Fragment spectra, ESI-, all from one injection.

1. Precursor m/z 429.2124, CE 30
59.014   1000 (C2H3O2-)
87.009   270 (C3H3O3-)
127.002   407
127.040   332 (C6H7O3-)
129.056   255 (C6H9O3-)
154.974   262
Call: Best ion formula, uncertain: C21H33O9-. A better scan would help confirm this. The spectrum may be mixed. Retention time: 2.9 min.

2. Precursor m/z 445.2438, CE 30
57.034   244 (C3H5O-)
58.914   180
59.014   1000 (C2H3O2-)
77.098   166
86.038   207
129.836   217
143.071   354 (C7H11O3-)
195.806   208
282.322   198
331.736   200
Call: Best ion formula, uncertain: C22H37O9-. A better scan would help confirm this. Retention time: 2.9 min.

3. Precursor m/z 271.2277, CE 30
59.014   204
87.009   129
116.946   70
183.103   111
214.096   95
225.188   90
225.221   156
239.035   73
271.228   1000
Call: The ion is C16H31O3-. A better scan would help confirm this. The spectrum may be mixed. Retention time: 2.9 min.

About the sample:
Source: Caenorhabditis elegans
Instrument: Thermo Orbitrap ID-X Tribrid
Study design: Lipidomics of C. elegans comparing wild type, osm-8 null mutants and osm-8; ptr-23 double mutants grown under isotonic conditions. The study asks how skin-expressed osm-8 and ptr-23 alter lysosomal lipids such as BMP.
Time: day 1 adult
Medium: NGM plates with OP50, 51 mM NaCl
Method: negative mode lipidomics, C18
Genotype: osm-8(dr170) mutant
Material: whole worms (day 1 adults)
Dataset: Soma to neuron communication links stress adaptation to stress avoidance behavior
